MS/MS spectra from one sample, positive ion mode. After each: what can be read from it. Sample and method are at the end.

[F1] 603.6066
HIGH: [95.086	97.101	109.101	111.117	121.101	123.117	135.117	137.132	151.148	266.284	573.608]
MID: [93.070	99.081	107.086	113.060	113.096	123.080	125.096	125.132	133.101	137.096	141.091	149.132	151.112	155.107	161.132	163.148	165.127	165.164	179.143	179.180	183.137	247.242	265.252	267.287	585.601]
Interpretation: Ranked ion formulas (unconfirmed): C41H79O2+ (score 0.53, explains 85%). Under C41H79O2+: peaks explained: 585.601 C41H77O+, 265.252 C18H33O+, 247.242 C18H31+, 183.137 C11H19O2+, 179.180 C13H23+, 179.143 C12H19O+, 165.164 C12H21+, 165.127 C11H17O+, 163.148 C12H19+, 161.132 C12H17+, 155.107 C9H15O2+, 151.148 C11H19+, 151.112 C10H15O+, 149.132 C11H17+, 141.091 C8H13O2+, 137.132 C10H17+, 137.096 C9H13O+, 135.117 C10H15+, 133.101 C10H13+, 125.132 C9H17+, 125.096 C8H13O+, 123.117 C9H15+, 123.080 C8H11O+, 121.101 C9H13+, 113.096 C7H13O+, 113.060 C6H9O2+, 111.117 C8H15+, 109.101 C8H13+, 107.086 C8H11+, 99.081 C6H11O+, 97.101 C7H13+, 95.086 C7H11+, 93.070 C7H9+. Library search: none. RT 65.7 min.

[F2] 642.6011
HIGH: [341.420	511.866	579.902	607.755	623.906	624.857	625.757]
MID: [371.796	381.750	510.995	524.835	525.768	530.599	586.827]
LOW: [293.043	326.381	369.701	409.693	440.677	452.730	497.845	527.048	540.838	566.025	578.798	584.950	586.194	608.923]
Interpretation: Best ion formula, uncertain: C39H80NO5+. Some main peaks are unassigned, so the spectrum may be mixed. RT 65.6 min.

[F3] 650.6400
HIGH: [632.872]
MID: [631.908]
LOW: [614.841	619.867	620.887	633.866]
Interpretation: Likely inorganic or metal-containing ion. Estimated probability 0.80. RT 65.2 min.

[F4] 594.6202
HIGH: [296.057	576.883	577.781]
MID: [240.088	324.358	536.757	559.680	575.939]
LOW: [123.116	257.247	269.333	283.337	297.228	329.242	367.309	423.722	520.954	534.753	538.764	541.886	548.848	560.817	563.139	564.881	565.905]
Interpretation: Likely inorganic or metal-containing ion. A better scan would help confirm this. Estimated probability 0.77. RT 65.5 min.

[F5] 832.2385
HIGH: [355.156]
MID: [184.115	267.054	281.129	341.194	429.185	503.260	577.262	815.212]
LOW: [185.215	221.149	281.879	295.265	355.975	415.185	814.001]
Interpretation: Likely siloxane background ion. A better scan would help confirm this. Estimated probability 0.93. RT 65.5 min.

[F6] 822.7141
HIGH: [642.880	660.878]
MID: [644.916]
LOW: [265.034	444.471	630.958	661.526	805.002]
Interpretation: Ion formula C50H96NO7+; adduct and structure open. A better scan would help confirm this. Some main peaks are unassigned, so the spectrum may be mixed. RT 65.7 min.

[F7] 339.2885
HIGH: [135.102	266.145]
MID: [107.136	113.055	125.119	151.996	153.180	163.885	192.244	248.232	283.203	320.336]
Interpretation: Best ion formula, uncertain: C21H39O3+. Some main peaks are unassigned, so the spectrum may be mixed. RT 65.6 min.

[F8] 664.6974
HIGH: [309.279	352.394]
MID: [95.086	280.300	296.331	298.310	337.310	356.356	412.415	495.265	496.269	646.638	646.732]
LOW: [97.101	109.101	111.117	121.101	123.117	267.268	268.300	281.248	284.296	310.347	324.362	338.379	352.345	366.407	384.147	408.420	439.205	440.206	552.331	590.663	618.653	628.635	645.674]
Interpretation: Small ions: 95.086 C7H11+. Ranked ion formulas (unconfirmed): C44H90NO2+ (score 0.29, explains 69%). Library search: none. RT 65.5 min.

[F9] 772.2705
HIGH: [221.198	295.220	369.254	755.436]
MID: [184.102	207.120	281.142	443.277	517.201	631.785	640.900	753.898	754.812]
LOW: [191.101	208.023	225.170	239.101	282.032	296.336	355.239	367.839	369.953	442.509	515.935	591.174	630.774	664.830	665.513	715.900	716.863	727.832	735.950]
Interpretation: Likely siloxane background ion. A better scan would help confirm this. Estimated probability 0.93. RT 65.6 min.

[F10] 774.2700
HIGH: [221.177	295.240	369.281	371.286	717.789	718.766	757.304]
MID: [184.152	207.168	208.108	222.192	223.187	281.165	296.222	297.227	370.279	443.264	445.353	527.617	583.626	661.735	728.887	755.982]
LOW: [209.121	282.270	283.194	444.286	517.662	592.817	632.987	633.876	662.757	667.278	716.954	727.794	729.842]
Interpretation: Likely siloxane background ion. A better scan would help confirm this. Estimated probability 0.93. RT 65.6 min.

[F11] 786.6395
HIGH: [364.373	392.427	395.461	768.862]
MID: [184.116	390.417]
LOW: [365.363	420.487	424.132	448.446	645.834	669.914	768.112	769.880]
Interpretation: Ion formula C45H89NO7P+; adduct and structure open. A better scan would help confirm this. RT 65.5 min.

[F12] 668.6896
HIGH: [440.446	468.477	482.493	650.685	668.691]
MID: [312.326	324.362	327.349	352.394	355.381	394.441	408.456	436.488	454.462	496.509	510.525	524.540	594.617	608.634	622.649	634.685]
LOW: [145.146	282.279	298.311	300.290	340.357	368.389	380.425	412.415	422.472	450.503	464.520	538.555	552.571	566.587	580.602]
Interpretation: Best ion formula, uncertain: C43H90NO3+. Estimated probability 0.63. RT 65.4 min.
Peak formulas, by exact mass: 668.691 = C43H90NO3+ precursor | 650.685 = C43H88NO2+ (H2O lost) | 622.649 = C41H84NO2+ (C2H6O lost) | 608.634 = C40H82NO2+ (C3H8O lost) | 594.617 = C39H80NO2+ (C4H10O lost) | 580.602 = C38H78NO2+ (C5H12O lost) | 566.587 = C37H76NO2+ (C6H14O lost) | 552.571 = C36H74NO2+ (C7H16O lost) | 538.555 = C35H72NO2+ (C8H18O lost) | 524.540 = C34H70NO2+ (C9H20O lost) | 510.525 = C33H68NO2+ (C10H22O lost) | 496.509 = C32H66NO2+ (C11H24O lost) | 482.493 = C31H64NO2+ (C12H26O lost) | 468.477 = C30H62NO2+ | 464.520 = C32H66N+ | 454.462 = C29H60NO2+ | 450.503 = C31H64N+ | 440.446 = C28H58NO2+ | 436.488 = C30H62N+ | 422.472 = C29H60N+ | 412.415 = C26H54NO2+ | 408.456 = C28H58N+ | 394.441 = C27H56N+ | 380.425 = C26H54N+ | 368.389 = C24H50NO+ | 352.394 = C24H50N+ | 340.357 = C22H46NO+ | 324.362 = C22H46N+ | 312.326 = C20H42NO+ | 300.290 = C18H38NO2+ | 298.311 = C19H40NO+ | 282.279 = C18H36NO+

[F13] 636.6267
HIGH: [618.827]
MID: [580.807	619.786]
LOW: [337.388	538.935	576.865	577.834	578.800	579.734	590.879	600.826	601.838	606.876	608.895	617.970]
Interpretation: Best ion formula, uncertain: C41H82NO3+. A better scan would help confirm this. RT 65.2 min.

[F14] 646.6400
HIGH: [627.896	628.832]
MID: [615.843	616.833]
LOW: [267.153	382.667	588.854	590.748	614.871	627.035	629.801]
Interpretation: Likely inorganic or metal-containing ion. Estimated probability 0.80. RT 65.2 min.

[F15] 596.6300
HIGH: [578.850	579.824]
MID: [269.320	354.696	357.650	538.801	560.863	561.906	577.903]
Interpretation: Likely inorganic or metal-containing ion. A better scan would help confirm this. Estimated probability 0.77. RT 65.7 min.

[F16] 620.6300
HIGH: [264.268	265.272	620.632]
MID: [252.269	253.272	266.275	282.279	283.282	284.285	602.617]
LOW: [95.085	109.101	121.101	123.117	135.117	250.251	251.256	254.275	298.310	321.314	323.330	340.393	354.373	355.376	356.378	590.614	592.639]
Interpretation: Likely inorganic or metal-containing ion. A better scan would help confirm this. Estimated probability 0.78. RT 65.2 min.

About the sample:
Source: Homo sapiens
Mass spectrometer: LTQ Orbitrap Velos
Treatment: icMERS-CoV infection
Time: 48 h
Method: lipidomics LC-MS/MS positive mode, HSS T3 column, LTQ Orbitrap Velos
Material: primary human airway epithelial cells
Title: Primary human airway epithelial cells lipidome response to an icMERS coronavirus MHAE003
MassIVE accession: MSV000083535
